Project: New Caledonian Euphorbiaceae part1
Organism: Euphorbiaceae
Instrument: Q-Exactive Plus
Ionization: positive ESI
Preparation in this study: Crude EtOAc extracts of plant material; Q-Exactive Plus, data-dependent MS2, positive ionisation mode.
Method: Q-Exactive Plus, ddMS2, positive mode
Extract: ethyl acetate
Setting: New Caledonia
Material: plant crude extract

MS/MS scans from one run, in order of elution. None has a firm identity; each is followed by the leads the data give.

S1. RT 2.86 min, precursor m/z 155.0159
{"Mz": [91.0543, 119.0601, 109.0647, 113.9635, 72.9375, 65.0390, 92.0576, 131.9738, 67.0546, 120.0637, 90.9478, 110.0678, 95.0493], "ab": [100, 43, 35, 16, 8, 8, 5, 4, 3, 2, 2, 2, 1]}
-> Low-mass fragments fit 91.0543 C7H7+, 65.0390 C5H5+.

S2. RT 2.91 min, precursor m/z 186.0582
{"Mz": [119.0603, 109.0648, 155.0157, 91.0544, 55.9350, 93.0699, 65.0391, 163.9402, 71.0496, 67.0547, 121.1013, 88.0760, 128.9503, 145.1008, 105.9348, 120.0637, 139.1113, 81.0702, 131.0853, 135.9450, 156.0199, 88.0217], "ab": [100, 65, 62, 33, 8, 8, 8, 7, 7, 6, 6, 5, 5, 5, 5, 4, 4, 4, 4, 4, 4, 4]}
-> Low-mass fragments fit 93.0699 C7H9+, 91.0544 C7H7+, 88.0760 C4H10NO+, 67.0547 C5H7+, 65.0391 C5H5+.

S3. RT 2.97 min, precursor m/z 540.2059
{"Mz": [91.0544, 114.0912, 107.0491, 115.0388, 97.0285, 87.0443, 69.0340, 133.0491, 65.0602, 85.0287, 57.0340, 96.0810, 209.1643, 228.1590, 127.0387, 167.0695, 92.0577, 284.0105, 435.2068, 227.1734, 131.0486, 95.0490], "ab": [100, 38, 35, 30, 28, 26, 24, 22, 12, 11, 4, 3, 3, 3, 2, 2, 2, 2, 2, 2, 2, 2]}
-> Low-mass fragments fit 115.0388 C5H7O3+, 91.0544 C7H7+, 87.0443 C4H7O2+, 85.0287 C4H5O2+.

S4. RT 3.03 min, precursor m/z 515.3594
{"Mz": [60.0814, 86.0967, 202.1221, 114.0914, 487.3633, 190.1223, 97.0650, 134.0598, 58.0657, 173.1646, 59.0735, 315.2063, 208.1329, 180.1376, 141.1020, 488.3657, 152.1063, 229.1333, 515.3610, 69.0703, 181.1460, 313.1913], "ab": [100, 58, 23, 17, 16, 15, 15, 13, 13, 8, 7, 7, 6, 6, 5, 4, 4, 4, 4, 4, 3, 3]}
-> Low-mass fragments fit 86.0967 C5H12N+, 60.0814 C3H10N+, 58.0657 C3H8N+.

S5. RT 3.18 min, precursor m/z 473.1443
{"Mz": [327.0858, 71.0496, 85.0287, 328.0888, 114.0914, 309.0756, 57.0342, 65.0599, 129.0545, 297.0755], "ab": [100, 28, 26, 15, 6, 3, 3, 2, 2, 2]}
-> Low-mass fragments fit 85.0287 C4H5O2+.

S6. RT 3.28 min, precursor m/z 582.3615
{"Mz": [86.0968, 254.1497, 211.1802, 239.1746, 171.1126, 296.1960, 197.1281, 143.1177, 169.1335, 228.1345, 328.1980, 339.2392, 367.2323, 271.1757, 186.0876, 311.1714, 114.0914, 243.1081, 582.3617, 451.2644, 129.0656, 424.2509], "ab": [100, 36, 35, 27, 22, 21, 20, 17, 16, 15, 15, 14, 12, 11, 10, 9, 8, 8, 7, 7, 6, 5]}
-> Low-mass fragments fit 129.0656 C5H9N2O2+, 86.0968 C5H12N+.

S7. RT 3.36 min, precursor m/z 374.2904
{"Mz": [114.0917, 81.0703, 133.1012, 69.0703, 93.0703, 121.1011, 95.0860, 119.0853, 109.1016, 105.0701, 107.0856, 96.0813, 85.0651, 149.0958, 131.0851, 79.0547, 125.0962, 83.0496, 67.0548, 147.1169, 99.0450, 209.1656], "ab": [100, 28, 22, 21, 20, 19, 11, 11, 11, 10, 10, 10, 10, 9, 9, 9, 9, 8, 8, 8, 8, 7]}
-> Low-mass fragments fit 119.0853 C9H11+, 109.1016 C8H13+, 107.0856 C8H11+, 105.0701 C8H9+, 99.0450 C5H7O2+, 96.0813 C6H10N+, 95.0860 C7H11+, 93.0703 C7H9+, 81.0703 C6H9+, 79.0547 C6H7+, 69.0703 C5H9+, 67.0548 C5H7+.

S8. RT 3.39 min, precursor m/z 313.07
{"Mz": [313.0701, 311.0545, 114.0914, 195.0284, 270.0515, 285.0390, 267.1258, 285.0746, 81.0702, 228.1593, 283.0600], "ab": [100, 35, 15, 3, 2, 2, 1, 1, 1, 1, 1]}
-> Not annotated.

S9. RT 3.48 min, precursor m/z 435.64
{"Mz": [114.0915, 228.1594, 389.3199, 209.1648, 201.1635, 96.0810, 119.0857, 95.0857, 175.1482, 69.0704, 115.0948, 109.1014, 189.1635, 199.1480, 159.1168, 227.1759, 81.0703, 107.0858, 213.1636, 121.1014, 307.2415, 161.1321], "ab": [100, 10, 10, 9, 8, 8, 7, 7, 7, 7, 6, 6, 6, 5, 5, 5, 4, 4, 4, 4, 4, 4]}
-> Low-mass fragments fit 119.0857 C9H11+, 109.1014 C8H13+, 96.0810 C6H10N+, 95.0857 C7H11+, 69.0704 C5H9+.

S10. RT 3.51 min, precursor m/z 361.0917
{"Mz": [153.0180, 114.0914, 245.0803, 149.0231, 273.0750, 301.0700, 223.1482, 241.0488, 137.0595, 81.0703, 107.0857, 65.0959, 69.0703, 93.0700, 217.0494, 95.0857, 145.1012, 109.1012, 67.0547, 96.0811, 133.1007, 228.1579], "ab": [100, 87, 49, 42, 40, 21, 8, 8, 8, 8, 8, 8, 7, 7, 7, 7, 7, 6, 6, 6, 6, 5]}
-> Low-mass fragments fit 109.1012 C8H13+, 107.0857 C8H11+, 96.0811 C6H10N+, 95.0857 C7H11+, 93.0700 C7H9+, 81.0703 C6H9+, 69.0703 C5H9+, 67.0547 C5H7+.

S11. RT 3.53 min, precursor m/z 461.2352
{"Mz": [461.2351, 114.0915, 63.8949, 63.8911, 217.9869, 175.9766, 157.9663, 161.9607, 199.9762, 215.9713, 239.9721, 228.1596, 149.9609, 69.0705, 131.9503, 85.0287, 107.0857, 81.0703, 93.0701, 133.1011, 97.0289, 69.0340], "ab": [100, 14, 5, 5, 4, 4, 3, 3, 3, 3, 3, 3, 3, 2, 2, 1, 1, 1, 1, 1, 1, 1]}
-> Low-mass fragments fit 107.0857 C8H11+, 93.0701 C7H9+, 85.0287 C4H5O2+, 81.0703 C6H9+, 69.0705 C5H9+.

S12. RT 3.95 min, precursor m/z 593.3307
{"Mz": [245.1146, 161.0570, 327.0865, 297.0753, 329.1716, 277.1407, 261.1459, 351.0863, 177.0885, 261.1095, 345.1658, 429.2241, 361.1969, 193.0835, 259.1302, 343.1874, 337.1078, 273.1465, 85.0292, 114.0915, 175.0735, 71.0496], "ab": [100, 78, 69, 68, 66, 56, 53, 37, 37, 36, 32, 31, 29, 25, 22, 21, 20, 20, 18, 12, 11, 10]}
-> Low-mass fragments fit 85.0292 C4H5O2+.

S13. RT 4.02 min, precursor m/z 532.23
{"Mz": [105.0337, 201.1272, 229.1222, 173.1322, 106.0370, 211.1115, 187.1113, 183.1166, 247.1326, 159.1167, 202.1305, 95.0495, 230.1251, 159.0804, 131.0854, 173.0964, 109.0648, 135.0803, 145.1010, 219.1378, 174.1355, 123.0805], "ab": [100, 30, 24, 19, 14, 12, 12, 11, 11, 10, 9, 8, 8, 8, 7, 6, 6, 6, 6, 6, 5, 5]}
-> Tentative composition C28H35O10+. What was isolated is the M+1 isotope of that ion.

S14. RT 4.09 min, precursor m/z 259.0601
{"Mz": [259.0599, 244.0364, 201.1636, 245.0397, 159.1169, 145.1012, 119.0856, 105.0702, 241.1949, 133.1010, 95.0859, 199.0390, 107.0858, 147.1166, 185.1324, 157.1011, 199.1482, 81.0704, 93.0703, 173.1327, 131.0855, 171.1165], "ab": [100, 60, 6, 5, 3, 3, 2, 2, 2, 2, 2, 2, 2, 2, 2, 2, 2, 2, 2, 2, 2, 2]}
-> No confident match or formula.

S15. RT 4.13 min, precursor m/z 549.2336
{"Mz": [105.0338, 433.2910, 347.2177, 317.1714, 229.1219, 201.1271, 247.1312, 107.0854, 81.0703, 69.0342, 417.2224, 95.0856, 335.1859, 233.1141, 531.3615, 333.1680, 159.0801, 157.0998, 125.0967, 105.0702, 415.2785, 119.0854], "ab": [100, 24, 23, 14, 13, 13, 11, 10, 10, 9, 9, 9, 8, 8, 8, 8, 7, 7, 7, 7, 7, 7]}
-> Low-mass fragments fit 119.0854 C9H11+, 107.0854 C8H11+, 105.0702 C8H9+, 95.0856 C7H11+, 81.0703 C6H9+, 69.0342 C4H5O+.
